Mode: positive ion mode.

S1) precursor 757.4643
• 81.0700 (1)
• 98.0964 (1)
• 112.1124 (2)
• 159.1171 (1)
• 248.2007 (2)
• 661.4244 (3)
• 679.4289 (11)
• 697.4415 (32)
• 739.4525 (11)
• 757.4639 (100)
Precursor loses H2O to 739.4525, C2H4O2 to 697.4415. Likely formula C42H64N2O10 ([M+H]+, ion C42H65N2O10+). tR 9.4 min.
Ranked candidates for C42H64N2O10 [M+H]+: CNCCNCC1(O)C2OC(=O)C=C2C2C(CC3(O)C2(C)CCC2C3(O)CC3CC(C(C)C4CCCC4)CCC4C(O)CCC2(C=O)C34OC(C)=O)C1O (in silico): 5%; CNCCNCC1(O)C2OC(=O)C=C2C2C(CC3(OC(C)=O)C2(C)CCC2C3(O)CC3CC(C(C)C4CCCC4)CCC4C(O)CCC2(C=O)C34O)C1O (in silico): 3%; CNCCNCC1(O)C2OC(=O)C=C2C2C(CC3(O)C2(C)CCC2C3(O)CC3CC(C(C)C4CCCC4)CCC4C(OC(C)=O)CCC2(C=O)C34O)C1O (in silico): 3%; not listed: 89%

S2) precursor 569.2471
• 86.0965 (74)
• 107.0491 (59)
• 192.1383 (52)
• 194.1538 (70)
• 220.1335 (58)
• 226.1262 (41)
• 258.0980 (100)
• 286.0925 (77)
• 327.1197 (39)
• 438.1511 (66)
Likely formula C26H40N4O6S2 ([M+H]+, ion C26H41N4O6S2+). tR 9.4 min.

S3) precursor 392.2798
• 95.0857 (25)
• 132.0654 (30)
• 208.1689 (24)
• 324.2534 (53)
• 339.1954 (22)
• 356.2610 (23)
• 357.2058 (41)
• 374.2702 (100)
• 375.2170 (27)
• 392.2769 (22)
Precursor loses H2O to 374.2702. Composition C23H38NO4+; not identified further. tR 9.4 min.

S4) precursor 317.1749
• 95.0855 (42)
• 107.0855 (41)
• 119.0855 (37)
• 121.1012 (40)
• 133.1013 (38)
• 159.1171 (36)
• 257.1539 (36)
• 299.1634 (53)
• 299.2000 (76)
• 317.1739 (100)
Precursor loses H2O to 299.1634, C2H4O2 to 257.1539. Composition C19H25O4+; not identified further. A better scan would help confirm this. tR 9.4 min.

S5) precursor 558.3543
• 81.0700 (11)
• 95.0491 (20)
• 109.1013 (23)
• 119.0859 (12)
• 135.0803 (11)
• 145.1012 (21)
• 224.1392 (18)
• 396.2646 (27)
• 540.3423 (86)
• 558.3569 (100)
Precursor loses H2O to 540.3423. Best ion formula, uncertain: C31H48N3O6+. tR 9.4 min.
Ranked candidates for C31H47N3O6 [M+H]+: CCCC(NC(=O)C(C)NC(=O)CON=C1C=C2CCC3C(CCC4(C)C(C(C)=O)CCC34)C2(C)CC1)C(=O)O: 20%; not listed: 80%

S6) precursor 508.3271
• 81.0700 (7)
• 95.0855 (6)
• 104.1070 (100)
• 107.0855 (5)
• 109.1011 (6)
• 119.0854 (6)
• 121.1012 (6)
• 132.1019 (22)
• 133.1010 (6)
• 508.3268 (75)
Best ion formula, uncertain: C28H46NO7+. The call may need more than this one scan. tR 9.4 min.

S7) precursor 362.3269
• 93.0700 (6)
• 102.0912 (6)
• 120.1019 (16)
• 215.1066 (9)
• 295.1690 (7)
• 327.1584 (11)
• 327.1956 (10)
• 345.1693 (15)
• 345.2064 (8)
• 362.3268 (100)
Low-mass fragments fit 120.1019 C5H14NO2+, 102.0912 C5H12NO+, 93.0700 C7H9+. Formula: undetermined. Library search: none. tR 9.5 min.

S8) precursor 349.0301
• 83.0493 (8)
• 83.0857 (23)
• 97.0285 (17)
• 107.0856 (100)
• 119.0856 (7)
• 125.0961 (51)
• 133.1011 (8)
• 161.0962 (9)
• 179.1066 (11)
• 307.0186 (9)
Low-mass fragments fit 125.0961 C8H13O+, 107.0856 C8H11+, 97.0285 C5H5O2+, 83.0857 C6H11+, 83.0493 C5H7O+. Formula: undetermined. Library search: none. tR 9.5 min.

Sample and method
Source given for the study: environmental samples
MS platform: Q Exactive
Preparation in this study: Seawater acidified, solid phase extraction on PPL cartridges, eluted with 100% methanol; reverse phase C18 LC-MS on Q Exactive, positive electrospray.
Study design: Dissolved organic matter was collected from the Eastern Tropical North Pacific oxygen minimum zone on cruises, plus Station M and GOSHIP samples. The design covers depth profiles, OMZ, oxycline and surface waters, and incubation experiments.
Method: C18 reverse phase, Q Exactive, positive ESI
Extract: solid phase extraction (PPL), methanol
Material: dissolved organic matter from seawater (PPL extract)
Title: Lab ETNP 2017 and 2018
